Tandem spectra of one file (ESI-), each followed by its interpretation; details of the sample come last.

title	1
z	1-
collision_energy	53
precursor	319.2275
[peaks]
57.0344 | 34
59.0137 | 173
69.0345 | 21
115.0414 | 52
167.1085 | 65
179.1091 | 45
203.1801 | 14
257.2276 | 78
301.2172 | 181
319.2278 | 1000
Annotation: Tentatively the lipid FA 20:4;O (C20H32O3, [M-H]-). Retention 55 s.
Fragment ions: 319.2278: C20H31O3- (precursor); 301.2172: C20H29O2-; 257.2276: C19H29-; 179.1091: C11H15O2-; 167.1085: C10H15O2-; 115.0414: C5H7O3-; 69.0345: C4H5O-; 59.0137: C2H3O2-; 57.0344: C3H5O-

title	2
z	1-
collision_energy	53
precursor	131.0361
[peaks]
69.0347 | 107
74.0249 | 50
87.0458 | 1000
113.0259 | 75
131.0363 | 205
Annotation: Best ion formula, uncertain: C6H3N4-. The call may need more than this one scan. Retention 98 s.

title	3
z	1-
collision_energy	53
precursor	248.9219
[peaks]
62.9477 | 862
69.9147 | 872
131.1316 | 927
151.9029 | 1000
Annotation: Likely inorganic or metal-containing ion. Retention 23 s.

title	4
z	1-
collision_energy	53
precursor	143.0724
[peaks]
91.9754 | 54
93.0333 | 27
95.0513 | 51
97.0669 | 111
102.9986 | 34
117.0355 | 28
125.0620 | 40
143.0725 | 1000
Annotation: Best ion formula, uncertain: C7H11O3-. Retention 82 s.
Fragment ions: 143.0725: C7H11O3- (precursor); 125.0620: C7H9O2-; 97.0669: C6H9O-; 95.0513: C6H7O-

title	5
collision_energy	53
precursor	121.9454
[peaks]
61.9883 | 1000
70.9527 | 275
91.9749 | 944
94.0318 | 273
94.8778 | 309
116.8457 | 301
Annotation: Likely inorganic or metal-containing ion. Retention 38 s.

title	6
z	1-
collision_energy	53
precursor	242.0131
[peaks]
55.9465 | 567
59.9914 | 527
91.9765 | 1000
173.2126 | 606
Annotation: Best ion formula, uncertain: C9H8NO5S-. A better scan would help confirm this. Retention 68 s.

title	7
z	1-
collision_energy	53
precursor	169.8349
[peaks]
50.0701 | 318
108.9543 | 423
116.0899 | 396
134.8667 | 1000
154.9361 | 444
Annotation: Likely inorganic or metal-containing ion. Retention 16 s.

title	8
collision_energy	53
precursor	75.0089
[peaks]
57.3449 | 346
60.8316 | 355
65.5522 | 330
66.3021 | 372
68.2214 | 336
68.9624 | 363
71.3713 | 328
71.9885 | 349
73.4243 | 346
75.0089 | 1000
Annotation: Likely inorganic or metal-containing ion. Retention 37 s.

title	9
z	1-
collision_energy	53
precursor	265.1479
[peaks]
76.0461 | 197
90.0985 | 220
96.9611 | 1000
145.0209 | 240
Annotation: Best ion formula, uncertain: C12H25O4S-. Retention 19 s.
Fragment ions: 96.9611: HO4S-
Ranked candidates for C12H26O4S [M-H]-: 0.34 Dodecyl sulfate, CCCCCCCCCCCCOS(=O)(=O)O; 0.66 other

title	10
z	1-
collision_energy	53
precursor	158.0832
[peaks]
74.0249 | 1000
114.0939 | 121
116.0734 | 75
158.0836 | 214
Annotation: Mass differences fit CO2 to 114.0939. Formula: undetermined. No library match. Retention 86 s.

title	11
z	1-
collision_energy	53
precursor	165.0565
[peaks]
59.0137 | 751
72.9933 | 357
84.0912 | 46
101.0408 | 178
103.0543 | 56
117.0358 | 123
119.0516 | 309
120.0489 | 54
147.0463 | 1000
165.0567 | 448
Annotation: Mass differences fit H2O to 147.0463, CH2O2 to 119.0516, CH2O2 + H2O to 101.0408. Formula: undetermined. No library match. Retention 85 s.

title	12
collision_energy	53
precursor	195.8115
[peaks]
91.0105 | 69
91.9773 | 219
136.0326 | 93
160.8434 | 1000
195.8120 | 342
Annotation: Likely inorganic or metal-containing ion. Retention 65 s.

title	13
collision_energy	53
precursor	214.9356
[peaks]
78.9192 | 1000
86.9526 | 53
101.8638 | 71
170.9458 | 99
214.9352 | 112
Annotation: Likely inorganic or metal-containing ion. Retention 79 s.

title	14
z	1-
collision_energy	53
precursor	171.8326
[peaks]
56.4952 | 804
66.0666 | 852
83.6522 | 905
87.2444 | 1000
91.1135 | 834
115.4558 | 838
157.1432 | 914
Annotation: Likely inorganic or metal-containing ion. A better scan would help confirm this. Retention 27 s.

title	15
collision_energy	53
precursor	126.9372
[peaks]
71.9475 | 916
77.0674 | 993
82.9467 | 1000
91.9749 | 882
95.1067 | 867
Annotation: Likely inorganic or metal-containing ion. Retention 34 s.

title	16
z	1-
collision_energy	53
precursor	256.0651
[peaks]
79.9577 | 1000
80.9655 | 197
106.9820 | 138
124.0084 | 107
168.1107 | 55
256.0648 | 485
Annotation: Likely calcium adduct ion: CaC13H14NO2-. Retention 68 s.

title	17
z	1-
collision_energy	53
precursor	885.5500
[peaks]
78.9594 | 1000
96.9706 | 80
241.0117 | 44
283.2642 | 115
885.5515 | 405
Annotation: Probably PI 38:4, C47H83O13P, as [M-H]-. Retention 65 s.
Fragment ions: 885.5515: C47H82O13P- (precursor); 283.2642: C18H35O2-; 241.0117: C6H10O8P-; 96.9706: H2O4P-; 78.9594: O3P-

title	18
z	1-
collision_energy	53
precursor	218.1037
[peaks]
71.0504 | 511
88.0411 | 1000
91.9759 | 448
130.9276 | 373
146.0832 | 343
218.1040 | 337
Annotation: Likely formula C9H17NO5 ([M-H]-, ion C9H16NO5-). Retention 72 s.
Fragment ions: 218.1040: C9H16NO5- (precursor); 146.0832: C6H12NO3-; 88.0411: C3H6NO2-; 71.0504: C4H7O-
Ranked candidates for C9H17NO5 [M-H]-: 0.16 pantothenic acid, CC(C)(CO)C(O)C(=O)NCCC(=O)O; 0.84 other

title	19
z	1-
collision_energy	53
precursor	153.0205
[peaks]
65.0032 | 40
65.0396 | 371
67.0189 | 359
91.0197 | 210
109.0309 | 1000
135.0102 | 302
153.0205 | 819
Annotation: Likely formula C7H6O4 ([M-H]-, ion C7H5O4-). Retention 61 s.
Fragment ions: 153.0205: C7H5O4- (precursor); 67.0189: C4H3O-; 65.0396: C5H5-; 65.0032: C4HO-
Ranked candidates for C7H6O4 [M-H]-: 0.13 3,5-dihydroxybenzoic acid, O=C(O)c1cc(O)cc(O)c1; 0.08 2,4-Dihydroxybenzoic acid, O=C(O)c1ccc(O)cc1O; 0.07 2,6-Dihydroxybenzoic acid, O=C(O)c1c(O)cccc1O; 0.72 other

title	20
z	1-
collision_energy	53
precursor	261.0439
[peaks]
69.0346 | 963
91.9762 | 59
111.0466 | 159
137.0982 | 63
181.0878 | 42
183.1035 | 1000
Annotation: Best ion formula, uncertain: C10H13O6S-. A better scan would help confirm this. Retention 45 s.

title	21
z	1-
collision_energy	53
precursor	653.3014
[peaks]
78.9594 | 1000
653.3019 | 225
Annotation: Best ion formula, uncertain: C33H51O9P2-. Retention 62 s.
Fragment ions: 653.3019: C33H51O9P2- (precursor); 78.9594: O3P-

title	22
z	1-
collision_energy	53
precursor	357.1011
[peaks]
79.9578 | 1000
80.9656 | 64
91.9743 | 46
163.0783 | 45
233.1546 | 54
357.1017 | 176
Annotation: [M-H]- of C16H22O7S; best candidate, uncertain: Cc1c(C)c2c(c(C)c1OS(=O)(=O)O)CCC(C)(CCC(=O)O)O2. Retention 101 s.
Fragment ions: 357.1017: C16H21O7S- (precursor); 233.1546: C15H21O2-; 80.9656: HO3S-
Ranked candidates for C16H22O7S [M-H]-: 0.67 Cc1c(C)c2c(c(C)c1OS(=O)(=O)O)CCC(C)(CCC(=O)O)O2; 0.09 Cc1c(C)c(OS(=O)(=O)O)c(C)c(CCC2(C)CCC(=O)O2)c1O; 0.24 other

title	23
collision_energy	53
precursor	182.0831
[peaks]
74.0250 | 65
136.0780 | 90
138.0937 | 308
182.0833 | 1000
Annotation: Mass differences fit CO2 to 138.0937, CH2O2 to 136.0780. Formula: undetermined. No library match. Retention 85 s.

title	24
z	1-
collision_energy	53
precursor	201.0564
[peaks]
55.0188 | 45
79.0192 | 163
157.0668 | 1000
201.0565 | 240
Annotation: Mass differences fit CO2 to 157.0668. Formula: undetermined. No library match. Retention 75 s.

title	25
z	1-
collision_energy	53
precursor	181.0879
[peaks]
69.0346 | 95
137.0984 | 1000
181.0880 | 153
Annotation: Mass differences fit CO2 to 137.0984. Formula: undetermined. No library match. Retention 75 s.

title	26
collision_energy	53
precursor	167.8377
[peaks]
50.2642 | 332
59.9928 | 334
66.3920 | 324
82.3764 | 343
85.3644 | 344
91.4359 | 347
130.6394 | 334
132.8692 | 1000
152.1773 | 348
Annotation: Likely inorganic or metal-containing ion. A better scan would help confirm this. Retention 16 s.

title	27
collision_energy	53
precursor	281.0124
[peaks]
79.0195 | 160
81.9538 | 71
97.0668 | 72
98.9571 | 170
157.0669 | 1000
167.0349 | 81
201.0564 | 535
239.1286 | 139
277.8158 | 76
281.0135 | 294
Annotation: Best ion formula, uncertain: C12H9O6S-. Retention 48 s.
Fragment ions: 281.0135: C12H9O6S- (precursor); 201.0564: C12H9O3-; 167.0349: C8H7O4-; 157.0669: C11H9O-; 79.0195: C5H3O-

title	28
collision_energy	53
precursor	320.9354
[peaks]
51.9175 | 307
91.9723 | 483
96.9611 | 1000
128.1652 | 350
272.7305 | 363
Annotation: Likely inorganic or metal-containing ion. Retention 51 s.

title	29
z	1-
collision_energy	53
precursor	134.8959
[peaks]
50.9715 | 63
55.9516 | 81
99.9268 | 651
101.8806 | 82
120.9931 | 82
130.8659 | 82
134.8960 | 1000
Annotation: Likely inorganic or metal-containing ion. Retention 68 s.

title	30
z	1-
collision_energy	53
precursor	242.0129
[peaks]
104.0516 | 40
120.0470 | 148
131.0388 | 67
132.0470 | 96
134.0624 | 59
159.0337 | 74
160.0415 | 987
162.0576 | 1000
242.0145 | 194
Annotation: Likely formula C9H9NO5S ([M-H]-, ion C9H8NO5S-). Retention 98 s.

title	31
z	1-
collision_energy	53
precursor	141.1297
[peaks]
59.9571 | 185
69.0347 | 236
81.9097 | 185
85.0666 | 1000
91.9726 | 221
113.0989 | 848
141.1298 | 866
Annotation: Mass differences fit C2H4 to 113.0989, C4H8 to 85.0666. Formula: undetermined. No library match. Retention 71 s.

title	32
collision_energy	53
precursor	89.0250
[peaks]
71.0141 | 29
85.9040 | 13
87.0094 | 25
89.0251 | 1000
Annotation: Best ion formula, uncertain: C3H5O3-. Retention 78 s.

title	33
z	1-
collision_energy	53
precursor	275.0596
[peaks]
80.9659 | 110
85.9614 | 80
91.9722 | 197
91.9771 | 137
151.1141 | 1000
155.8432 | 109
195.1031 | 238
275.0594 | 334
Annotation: Best ion formula, uncertain: C11H15O6S-. A better scan would help confirm this. Retention 45 s.
Fragment ions: 275.0594: C11H15O6S- (precursor); 195.1031: C11H15O3-; 151.1141: C10H15O-; 80.9659: HO3S-

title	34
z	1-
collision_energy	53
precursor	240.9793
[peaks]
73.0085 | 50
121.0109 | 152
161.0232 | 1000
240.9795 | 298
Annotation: Likely formula C7H5F3O4S ([M-H]-, ion C7H4F3O4S-). Class: Organic sulfuric acids and derivatives. Retention 48 s.
Fragment ions: 240.9795: C7H4F3O4S- (precursor); 161.0232: C7H4F3O-; 121.0109: C4H3F2O2-

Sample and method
Organism: Rattus norvegicus
Acquired on: Thermo Q Exactive Orbitrap
Study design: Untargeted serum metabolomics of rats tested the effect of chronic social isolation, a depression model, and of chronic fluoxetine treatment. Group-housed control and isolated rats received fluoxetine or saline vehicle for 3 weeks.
Treatment: fluoxetine
Dose: 15 mg/kg/day
Material: serum
Time: 3 weeks treatment
Health: control (group housed)
Data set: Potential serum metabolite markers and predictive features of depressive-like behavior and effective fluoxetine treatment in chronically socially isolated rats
